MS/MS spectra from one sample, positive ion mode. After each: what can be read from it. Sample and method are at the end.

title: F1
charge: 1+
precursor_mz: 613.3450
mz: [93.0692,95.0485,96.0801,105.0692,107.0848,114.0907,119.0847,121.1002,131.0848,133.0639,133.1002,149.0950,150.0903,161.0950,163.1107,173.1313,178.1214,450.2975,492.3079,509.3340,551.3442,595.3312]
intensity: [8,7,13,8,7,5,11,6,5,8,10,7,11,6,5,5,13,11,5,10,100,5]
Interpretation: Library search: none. Candidate ion formulas, none certain: C34H49N2O8+ (100% of fragment height). Low-mass fragments fit 150.0903 C9H12NO+, 133.1002 C10H13+, 119.0847 C9H11+, 105.0692 C8H9+, 96.0801 C6H10N+. RT = 9.3 min

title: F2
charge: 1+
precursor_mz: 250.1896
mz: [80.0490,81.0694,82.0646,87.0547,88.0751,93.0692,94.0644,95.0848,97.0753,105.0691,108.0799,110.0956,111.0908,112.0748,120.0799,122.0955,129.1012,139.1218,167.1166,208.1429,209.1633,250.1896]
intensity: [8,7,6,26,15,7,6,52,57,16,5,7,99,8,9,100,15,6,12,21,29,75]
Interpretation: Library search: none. Candidate ion formulas, none certain: C14H24N3O+ (100% of fragment height). Top candidate: [M+H]+ of C14H23N3O. Losses from the precursor: C3H6 to 208.1429. Low-mass fragments fit 122.0955 C8H12N+, 111.0908 C6H11N2+, 97.0753 C5H9N2+, 95.0848 C7H11+, 87.0547 C3H7N2O+. RT = 9.3 min

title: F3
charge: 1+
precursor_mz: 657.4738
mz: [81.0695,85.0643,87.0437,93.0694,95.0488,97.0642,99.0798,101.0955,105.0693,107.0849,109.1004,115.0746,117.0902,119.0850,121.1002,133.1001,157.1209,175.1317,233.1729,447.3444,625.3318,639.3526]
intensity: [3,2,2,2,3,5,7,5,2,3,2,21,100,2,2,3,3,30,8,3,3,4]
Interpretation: Assigned ions: 175.1317 C9H19O3+, 117.0902 C6H13O2+, 115.0746 C6H11O2+. [M+H]+ of C33H68O12, probably PPG (11), CC(O)COC(C)COC(C)COC(C)COC(C)COC(C)COC(C)COC(C)COC(C)COC(C)COC(C)CO. (p = 0.87). RT = 9.3 min.
Structure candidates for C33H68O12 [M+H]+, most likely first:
- 87% PPG (11), CC(O)COC(C)COC(C)COC(C)COC(C)COC(C)COC(C)COC(C)COC(C)COC(C)COC(C)CO
- 13% other

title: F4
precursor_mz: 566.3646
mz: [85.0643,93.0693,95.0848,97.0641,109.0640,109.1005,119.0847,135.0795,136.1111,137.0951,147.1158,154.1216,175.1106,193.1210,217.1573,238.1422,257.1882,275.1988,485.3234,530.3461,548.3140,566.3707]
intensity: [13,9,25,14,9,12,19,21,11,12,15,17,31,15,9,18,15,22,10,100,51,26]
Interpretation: Fragment formulas: 275.1988 C18H27O2+, 238.1422 C13H20NO3+, 175.1106 C12H15O+, 135.0795 C9H11O+, 119.0847 C9H11+, 95.0848 C7H11+. Ion formula C31H52NO8+; adduct and structure open. (p = 0.96). RT = 9.4 min

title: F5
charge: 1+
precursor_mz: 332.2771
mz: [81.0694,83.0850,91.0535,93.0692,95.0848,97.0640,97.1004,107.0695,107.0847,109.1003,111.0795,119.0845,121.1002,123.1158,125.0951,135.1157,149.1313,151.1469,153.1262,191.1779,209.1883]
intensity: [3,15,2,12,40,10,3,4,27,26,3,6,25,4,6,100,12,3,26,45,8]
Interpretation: Fragment formulas: 135.1157 C10H15+, 107.0847 C8H11+, 95.0848 C7H11+. Ion C18H38NO4+, likely [M+NH4]+ of C18H34O4; structure open. (p = 0.89). RT = 9.4 min.
Structure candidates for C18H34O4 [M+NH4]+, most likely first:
- 29% CC(C)CC(C)(C#CC(C)(CC(C)C)OCCO)OCCO
- 71% other

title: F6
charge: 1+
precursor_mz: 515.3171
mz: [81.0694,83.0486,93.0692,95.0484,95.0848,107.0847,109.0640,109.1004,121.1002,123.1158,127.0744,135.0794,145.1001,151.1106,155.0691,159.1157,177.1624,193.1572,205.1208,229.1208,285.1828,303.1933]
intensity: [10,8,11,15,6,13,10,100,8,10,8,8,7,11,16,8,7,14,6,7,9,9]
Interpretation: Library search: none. Candidate ion formulas, none certain: C27H47O9+ (91% of fragment height). Assuming C27H47O9+: peaks explained: 193.1572 C13H21O+, 155.0691 C8H11O3+, 151.1106 C10H15O+, 109.1004 C8H13+, 107.0847 C8H11+, 95.0484 C6H7O+. RT = 9.4 min

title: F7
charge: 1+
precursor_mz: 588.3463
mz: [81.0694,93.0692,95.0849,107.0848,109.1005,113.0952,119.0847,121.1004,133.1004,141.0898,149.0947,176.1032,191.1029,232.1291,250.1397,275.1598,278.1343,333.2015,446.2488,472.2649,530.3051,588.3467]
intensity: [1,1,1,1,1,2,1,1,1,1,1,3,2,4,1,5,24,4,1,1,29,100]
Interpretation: Ion C31H51NNaO8+, likely [M+Na]+ of C31H51NO8; structure open. Likely class: Prenol lipids. (p = 0.84). RT = 9.4 min.
Structure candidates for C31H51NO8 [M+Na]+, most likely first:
- 7% CCNC(=O)OC1C=CC(C)C(C(C)=CC=CC(C)CC2OC2C(C)C(O)CC)OC(=O)CC(O)CCC1(C)O
- 6% CCC(O)C(C)C1OC1CC(C)C=CC=C(C)C1OC(=O)CC(O)CCC(C)(O)C(OC(=O)N(C)C)C=CC1C
- 4% CCC(O)C(C)C1OC1CC(C)(O)C=CC=C(C)C1C(C)C=CC(OC(C)=O)C(C)(O)CCC(O)CC(=O)N1C
- 83% other

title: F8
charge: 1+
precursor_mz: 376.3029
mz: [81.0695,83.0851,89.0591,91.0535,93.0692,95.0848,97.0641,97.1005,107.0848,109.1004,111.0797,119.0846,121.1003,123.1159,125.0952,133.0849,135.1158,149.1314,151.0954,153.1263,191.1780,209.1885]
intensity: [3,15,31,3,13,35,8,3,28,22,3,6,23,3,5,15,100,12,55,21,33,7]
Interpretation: Ion C20H42NO5+, likely [M+NH4]+ of C20H38O5; structure open. (p = 0.89). RT = 9.4 min

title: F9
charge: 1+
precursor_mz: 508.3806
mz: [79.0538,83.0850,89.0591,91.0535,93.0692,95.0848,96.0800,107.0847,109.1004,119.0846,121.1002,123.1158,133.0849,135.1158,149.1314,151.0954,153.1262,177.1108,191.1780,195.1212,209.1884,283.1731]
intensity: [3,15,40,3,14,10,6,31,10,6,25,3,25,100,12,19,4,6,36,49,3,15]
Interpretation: Assigned ions: 195.1212 C8H19O5+, 135.1158 C10H15+. Ion C26H54NO8+, likely [M+NH4]+ of C26H50O8; structure open. (p = 0.76). RT = 9.5 min

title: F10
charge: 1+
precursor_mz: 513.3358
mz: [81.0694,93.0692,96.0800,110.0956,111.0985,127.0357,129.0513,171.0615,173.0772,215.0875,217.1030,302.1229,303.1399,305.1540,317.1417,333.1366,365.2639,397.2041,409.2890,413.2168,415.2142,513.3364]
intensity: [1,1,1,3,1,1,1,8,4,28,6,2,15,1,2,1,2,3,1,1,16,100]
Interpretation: Ion C26H50NaO8+, likely [M+Na]+ of C26H50O8; structure open. (p = 0.77). RT = 9.5 min

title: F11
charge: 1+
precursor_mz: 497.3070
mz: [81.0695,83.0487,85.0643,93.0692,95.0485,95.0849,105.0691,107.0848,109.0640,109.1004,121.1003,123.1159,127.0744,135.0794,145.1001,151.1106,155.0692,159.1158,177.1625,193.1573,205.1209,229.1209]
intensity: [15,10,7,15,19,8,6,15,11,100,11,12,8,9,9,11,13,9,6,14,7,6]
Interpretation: Peaks explained: 109.1004 C8H13+, 107.0848 C8H11+, 95.0485 C6H7O+, 93.0692 C7H9+. Ion C27H45O8+, likely [M+H]+ of C27H44O8; structure open. (p = 0.85). RT = 9.5 min

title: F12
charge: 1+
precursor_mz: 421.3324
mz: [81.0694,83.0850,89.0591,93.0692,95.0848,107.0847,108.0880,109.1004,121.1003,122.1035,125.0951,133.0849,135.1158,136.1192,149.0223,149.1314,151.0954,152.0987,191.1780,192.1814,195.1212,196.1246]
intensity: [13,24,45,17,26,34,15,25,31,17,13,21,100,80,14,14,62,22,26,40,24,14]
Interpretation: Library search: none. Formula: undetermined. Low-mass fragments fit 151.0954 C6H15O4+, 135.1158 C10H15+, 121.1003 C9H13+, 107.0847 C8H11+, 89.0591 C4H9O2+. Often a marker: 89.0591 (polyethylene glycol unit); isomers are possible. RT = 9.6 min

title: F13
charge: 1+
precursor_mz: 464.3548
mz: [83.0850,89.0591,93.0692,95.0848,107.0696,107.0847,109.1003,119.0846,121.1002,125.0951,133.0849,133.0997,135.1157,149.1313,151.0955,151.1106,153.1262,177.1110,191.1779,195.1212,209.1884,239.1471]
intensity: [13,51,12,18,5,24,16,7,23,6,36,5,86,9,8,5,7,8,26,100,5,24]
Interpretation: Ion C24H50NO7+, likely [M+NH4]+ of C24H46O7; structure open. (p = 0.86). RT = 9.6 min

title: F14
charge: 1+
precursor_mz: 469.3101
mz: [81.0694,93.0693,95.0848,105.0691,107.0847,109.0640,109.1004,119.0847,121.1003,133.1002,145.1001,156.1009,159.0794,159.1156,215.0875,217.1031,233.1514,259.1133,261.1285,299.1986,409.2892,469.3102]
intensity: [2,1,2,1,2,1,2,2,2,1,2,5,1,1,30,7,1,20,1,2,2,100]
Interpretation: Ion C24H46NaO7+, likely [M+Na]+ of C24H46O7; structure open. Another ion of the same compound would help confirm this. (p = 0.80). RT = 9.6 min

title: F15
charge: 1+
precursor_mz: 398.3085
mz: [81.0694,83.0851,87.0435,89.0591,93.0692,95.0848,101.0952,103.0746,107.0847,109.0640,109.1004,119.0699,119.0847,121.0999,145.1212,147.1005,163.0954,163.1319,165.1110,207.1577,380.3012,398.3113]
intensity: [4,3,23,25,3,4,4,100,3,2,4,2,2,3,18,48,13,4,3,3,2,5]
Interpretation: Ion C19H44NO7+, likely [M+NH4]+ of C19H40O7; structure open. Likely class: Organooxygen compounds. (p = 0.77). RT = 9.6 min

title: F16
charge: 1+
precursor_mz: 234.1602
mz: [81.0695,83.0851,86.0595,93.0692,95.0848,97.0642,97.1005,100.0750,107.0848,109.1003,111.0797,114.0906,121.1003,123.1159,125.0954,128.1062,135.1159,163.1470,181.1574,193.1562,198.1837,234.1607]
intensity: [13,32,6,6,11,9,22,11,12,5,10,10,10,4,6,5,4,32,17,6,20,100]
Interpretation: Best ion formula, uncertain: C12H25ClNO+. (p = 0.79). RT = 9.6 min

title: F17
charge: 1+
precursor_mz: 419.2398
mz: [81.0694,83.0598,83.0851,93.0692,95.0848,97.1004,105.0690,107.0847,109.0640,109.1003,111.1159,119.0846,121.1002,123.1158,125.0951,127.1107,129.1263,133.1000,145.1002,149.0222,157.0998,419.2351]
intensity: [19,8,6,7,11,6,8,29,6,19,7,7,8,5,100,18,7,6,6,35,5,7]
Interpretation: Fragment formulas: 149.0222 C8H5O3+, 125.0951 C8H13O+. Best ion formula, uncertain: C24H35O6+. (p = 0.85). RT = 9.6 min

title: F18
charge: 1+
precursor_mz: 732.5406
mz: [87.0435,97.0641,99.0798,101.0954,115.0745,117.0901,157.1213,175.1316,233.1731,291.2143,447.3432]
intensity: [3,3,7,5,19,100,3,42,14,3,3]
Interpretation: Main product ions: 175.1316 C9H19O3+, 117.0901 C6H13O2+. [M+NH4]+ of C36H74O13, probably PPG (12), CC(O)COC(C)COC(C)COC(C)COC(C)COC(C)COC(C)COC(C)COC(C)COC(C)COC(C)COC(C)CO. Likely class: Organooxygen compounds. (p = 0.89). RT = 9.7 min.
Structure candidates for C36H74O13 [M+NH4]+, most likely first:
- 89% PPG (12), CC(O)COC(C)COC(C)COC(C)COC(C)COC(C)COC(C)COC(C)COC(C)COC(C)COC(C)COC(C)CO
- 11% other

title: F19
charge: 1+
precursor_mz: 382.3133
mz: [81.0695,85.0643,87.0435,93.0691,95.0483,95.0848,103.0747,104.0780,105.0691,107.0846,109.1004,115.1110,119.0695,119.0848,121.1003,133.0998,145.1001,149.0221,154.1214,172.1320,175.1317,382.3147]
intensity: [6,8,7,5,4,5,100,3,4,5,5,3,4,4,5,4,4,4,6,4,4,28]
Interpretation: Ion C19H44NO6+, likely [M+NH4]+ of C19H40O6; structure open. Likely class: Organooxygen compounds. This scan alone may not settle the call. (p = 0.82). RT = 9.7 min.
Structure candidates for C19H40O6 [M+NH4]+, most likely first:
- 30% 3,6,9,12,15-Pentaoxatetracosan-1-ol, CCCCCCCCCOCCOCCOCCOCCOCCO
- 4% CC(C)CCCCCCOCCOCCOCCOCCOCCO
- 3% CCCCCC(C)CCOCCOCCOCCOCCOCCO
- 63% other

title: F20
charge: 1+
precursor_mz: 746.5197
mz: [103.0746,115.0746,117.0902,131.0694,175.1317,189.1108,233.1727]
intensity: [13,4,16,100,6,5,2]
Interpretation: Ion C36H76NO14+, likely [M+NH4]+ of C36H72O14; structure open. (p = 0.74). RT = 9.7 min.
Structure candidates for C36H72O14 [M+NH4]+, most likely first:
- 10% CC(O)COC(C)COC(C)COC(C)COC(C)COC(C)COC(C)COC(C)COC(C)COC(C)COC(C)COC(C)C(=O)O (in silico)
- 5% CC(O)COC(C)COC(C)COC(C)COC(C)COC(C)COC(C)COC(C)COC(C)COC(C)COC(C)COCCC(=O)O
- 85% other

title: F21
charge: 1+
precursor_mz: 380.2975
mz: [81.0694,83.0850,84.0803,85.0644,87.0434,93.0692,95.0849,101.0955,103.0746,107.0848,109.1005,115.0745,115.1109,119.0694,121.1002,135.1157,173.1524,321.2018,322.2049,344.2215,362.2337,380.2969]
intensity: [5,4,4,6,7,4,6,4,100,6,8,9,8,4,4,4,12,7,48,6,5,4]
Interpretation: Best ion formula, uncertain: C19H42NO6+. Another ion of the same compound would help confirm this. (p = 0.55). RT = 9.7 min

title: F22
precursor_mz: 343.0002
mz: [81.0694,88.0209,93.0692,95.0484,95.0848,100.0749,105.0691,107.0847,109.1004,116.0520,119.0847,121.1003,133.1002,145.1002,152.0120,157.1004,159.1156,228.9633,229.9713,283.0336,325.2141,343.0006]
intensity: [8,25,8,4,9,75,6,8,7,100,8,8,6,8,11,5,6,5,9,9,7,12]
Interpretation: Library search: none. Candidate ion formulas, none certain: C10H12N2NaO6S2+ (74% of fragment height). Low-mass fragments fit 107.0847 C8H11+, 100.0749 C5H10NO+, 95.0848 C7H11+, 93.0692 C7H9+, 81.0694 C6H9+. RT = 9.7 min

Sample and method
Source given for the study: environmental samples
Instrument: Q Exactive
Material: sea spray aerosol
Setting: BEAST 2018 mesocosm experiment
Bloom: 1
Data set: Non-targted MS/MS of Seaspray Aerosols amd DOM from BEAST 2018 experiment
Keywords: DOM, Seaspray, Aerosol
